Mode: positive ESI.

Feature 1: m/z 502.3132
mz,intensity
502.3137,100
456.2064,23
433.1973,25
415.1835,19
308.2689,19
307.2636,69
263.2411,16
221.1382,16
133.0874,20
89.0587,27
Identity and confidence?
Best ion formula, uncertain: C27H45NNaO6+. This scan alone may not settle the call. RT 354 s.

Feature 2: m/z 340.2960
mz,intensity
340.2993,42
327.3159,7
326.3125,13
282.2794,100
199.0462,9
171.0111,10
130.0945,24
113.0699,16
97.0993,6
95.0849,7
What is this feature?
Best ion formula, uncertain: C19H38N3O2+. This scan alone may not settle the call. RT 349 s.
Fragment ions: 95.0849 C7H11+ | 113.0699 C5H9N2O+ | 282.2794 C18H36NO+ | 340.2993 precursor

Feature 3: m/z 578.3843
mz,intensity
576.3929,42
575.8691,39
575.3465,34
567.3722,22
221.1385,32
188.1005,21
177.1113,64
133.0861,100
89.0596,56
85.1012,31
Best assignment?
Fragments with one fitting formula: 133.0861 C6H13O3+, 89.0596 C4H9O2+, 85.1012 C6H13+. No confident formula. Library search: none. RT 360 s.

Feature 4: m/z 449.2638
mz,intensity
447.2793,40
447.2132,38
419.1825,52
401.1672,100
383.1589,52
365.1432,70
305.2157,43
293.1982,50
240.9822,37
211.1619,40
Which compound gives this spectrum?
No confident formula. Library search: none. RT 349 s.

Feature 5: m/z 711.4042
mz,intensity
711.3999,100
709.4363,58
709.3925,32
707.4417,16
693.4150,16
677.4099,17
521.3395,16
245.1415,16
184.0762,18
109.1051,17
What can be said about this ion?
No confident formula. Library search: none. RT 350 s.

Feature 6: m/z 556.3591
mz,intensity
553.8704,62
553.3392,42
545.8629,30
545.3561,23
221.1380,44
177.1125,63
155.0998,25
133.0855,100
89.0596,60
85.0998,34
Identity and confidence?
Fragments with one fitting formula: 89.0596 C4H9O2+. No confident formula. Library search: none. RT 361 s.

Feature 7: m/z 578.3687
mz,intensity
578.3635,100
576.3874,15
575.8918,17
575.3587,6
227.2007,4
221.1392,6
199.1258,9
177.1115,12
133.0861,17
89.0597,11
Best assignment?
Fragments with one fitting formula: 133.0861 C6H13O3+, 89.0597 C4H9O2+. No confident formula. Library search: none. RT 361 s.

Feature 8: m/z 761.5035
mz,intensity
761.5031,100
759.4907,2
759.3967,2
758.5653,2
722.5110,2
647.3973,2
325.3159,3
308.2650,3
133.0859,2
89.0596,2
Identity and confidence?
Best ion formula, uncertain: C38H74NaO13+. This spectrum alone may not be enough to confirm it. RT 356 s.

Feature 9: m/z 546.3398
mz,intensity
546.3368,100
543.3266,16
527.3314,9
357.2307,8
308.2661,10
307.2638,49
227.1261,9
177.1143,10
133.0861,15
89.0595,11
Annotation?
Fragments with one fitting formula: 133.0861 C6H13O3+, 89.0595 C4H9O2+. No confident formula. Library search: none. RT 354 s.

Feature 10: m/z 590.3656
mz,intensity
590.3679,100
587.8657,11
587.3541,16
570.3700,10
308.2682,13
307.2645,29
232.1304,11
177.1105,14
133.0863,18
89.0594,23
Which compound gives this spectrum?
Fragments with one fitting formula: 133.0863 C6H13O3+, 89.0594 C4H9O2+. No confident formula. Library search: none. RT 352 s.

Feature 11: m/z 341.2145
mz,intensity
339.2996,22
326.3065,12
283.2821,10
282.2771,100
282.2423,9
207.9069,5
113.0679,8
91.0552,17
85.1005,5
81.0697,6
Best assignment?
Fragments with one fitting formula: 85.1005 C6H13+, 81.0697 C6H9+. No confident formula. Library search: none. RT 350 s.

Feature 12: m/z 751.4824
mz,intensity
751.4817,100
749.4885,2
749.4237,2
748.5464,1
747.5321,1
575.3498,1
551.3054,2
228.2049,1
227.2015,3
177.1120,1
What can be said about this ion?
Best ion formula, uncertain: C36H72NaO14+. This scan alone may not settle the call. RT 364 s.

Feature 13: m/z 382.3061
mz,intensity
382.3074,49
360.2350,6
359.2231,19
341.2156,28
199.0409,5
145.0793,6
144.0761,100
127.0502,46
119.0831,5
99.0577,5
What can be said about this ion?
Best ion formula, uncertain: C21H40N3O3+. This scan alone may not settle the call. RT 359 s.
Fragment ions: 127.0502 C5H7N2O2+ | 144.0761 C5H10N3O2+ | 382.3074 precursor

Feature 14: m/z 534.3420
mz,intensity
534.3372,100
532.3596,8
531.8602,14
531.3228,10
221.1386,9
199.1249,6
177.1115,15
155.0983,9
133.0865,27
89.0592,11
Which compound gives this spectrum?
Fragments with one fitting formula: 133.0865 C6H13O3+, 89.0592 C4H9O2+. No confident formula. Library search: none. RT 360 s.

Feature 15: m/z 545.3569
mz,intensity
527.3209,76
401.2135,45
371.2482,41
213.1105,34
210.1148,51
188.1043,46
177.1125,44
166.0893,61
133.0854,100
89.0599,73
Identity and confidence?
Fragments with one fitting formula: 89.0599 C4H9O2+. No confident formula. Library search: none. RT 360 s.

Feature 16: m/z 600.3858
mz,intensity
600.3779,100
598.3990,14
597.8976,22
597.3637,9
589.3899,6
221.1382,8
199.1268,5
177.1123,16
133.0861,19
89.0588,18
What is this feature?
Fragments with one fitting formula: 133.0861 C6H13O3+. No confident formula. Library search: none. RT 360 s.

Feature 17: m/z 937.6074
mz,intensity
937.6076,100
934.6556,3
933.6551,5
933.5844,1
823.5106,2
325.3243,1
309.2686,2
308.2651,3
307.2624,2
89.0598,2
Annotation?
Fragments with one fitting formula: 89.0598 C4H9O2+. No confident formula. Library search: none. RT 355 s.

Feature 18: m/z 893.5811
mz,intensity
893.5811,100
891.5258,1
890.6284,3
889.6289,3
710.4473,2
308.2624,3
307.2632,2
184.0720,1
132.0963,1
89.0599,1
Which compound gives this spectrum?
Fragments with one fitting formula: 89.0599 C4H9O2+. No confident formula. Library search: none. RT 356 s.

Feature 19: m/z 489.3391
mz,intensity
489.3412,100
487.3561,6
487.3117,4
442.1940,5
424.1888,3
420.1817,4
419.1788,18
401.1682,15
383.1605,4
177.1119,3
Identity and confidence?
The ion is C24H50NaO8+. This ion alone may not settle the call. RT 345 s.

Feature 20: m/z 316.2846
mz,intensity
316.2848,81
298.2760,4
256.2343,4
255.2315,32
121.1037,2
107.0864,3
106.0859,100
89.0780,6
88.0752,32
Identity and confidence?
[M+H]+ of C18H37NO3; probably N,N-bis(2-hydroxyethyl)tetradecanamide, CCCCCCCCCCCCCC(=O)N(CCO)CCO or a near isomer. Likely class: Fatty Acyls. RT 347 s.
Fragment ions: 88.0752 C4H10NO+ | 106.0859 C4H12NO2+ | 255.2315 C16H31O2+ | 316.2848 precursor
Candidates for C18H37NO3 [M+H]+, with the chance of each: N,N-bis(2-hydroxyethyl)tetradecanamide, CCCCCCCCCCCCCC(=O)N(CCO)CCO: 0.73 | other: 0.27

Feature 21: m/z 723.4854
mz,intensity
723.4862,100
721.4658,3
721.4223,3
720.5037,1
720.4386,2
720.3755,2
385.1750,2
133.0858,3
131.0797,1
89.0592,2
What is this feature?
The ion is C35H72NaO13+. This ion alone may not settle the call. RT 362 s.

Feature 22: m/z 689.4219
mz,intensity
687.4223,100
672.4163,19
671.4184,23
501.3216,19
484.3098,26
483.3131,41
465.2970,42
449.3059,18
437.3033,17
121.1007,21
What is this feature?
Best ion formula, uncertain: C39H61O10+. This scan alone may not settle the call. RT 349 s.

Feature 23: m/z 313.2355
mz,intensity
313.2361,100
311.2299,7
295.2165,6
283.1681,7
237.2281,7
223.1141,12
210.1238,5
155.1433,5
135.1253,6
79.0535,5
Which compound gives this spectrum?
The ion is C16H34NaO4+. This ion alone may not settle the call. RT 343 s.

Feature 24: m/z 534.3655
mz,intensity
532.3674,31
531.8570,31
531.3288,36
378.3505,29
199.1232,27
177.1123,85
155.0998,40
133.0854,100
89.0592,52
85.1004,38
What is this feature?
Best ion formula, uncertain: C26H53N3O6P+. This ion alone may not settle the call. RT 360 s.

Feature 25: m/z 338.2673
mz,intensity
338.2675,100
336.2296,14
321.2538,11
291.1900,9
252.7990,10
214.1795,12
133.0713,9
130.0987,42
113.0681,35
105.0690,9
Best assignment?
Best ion formula, uncertain: C20H36NO3+. This scan alone may not settle the call. RT 347 s.

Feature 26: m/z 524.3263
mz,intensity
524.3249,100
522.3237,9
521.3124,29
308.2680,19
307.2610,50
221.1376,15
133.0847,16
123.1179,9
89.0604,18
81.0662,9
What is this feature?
Fragments with one fitting formula: 89.0604 C4H9O2+. No confident formula. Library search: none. RT 353 s.

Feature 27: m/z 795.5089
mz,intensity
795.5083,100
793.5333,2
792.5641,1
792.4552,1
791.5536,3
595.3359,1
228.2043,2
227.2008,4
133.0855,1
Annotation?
Best ion formula, uncertain: C38H76NaO15+. This ion alone may not settle the call. RT 364 s.

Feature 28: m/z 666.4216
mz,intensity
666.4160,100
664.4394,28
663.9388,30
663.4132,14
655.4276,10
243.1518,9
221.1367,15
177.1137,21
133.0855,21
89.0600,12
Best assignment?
Fragments with one fitting formula: 89.0600 C4H9O2+. No confident formula. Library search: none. RT 358 s.

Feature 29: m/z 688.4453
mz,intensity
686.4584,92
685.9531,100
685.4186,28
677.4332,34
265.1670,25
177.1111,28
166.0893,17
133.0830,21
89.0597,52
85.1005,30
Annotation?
Fragments with one fitting formula: 89.0597 C4H9O2+, 85.1005 C6H13+. No confident formula. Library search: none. RT 357 s.

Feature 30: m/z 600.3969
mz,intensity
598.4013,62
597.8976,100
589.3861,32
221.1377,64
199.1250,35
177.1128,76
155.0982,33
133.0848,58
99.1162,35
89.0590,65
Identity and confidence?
Fragments with one fitting formula: 99.1162 C7H15+, 89.0590 C4H9O2+. No confident formula. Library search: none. RT 358 s.

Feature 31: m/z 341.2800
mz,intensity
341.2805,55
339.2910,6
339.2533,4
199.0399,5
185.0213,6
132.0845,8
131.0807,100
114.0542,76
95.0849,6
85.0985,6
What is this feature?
Likely formula C19H36N2O3 ([M+H]+, ion C19H37N2O3+). This scan alone may not settle the call. RT 361 s.
Fragment ions: 95.0849 C7H11+ | 114.0542 C5H8NO2+ | 131.0807 C5H11N2O2+ | 341.2805 precursor

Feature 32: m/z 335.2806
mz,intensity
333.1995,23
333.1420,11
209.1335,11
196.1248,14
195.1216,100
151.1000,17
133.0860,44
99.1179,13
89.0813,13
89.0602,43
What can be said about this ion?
Best ion formula, uncertain: C18H39O5+. This scan alone may not settle the call. RT 342 s.

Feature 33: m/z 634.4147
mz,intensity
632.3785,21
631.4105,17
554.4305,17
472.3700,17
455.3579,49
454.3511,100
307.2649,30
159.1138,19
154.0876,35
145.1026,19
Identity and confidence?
Neutral losses: C6H12O6 to 454.3511. No confident formula. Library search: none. RT 352 s.

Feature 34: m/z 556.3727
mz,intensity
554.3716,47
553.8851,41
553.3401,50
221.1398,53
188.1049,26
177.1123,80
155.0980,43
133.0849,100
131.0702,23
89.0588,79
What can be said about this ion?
Fragments with one fitting formula: 131.0702 C6H11O3+. No confident formula. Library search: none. RT 359 s.
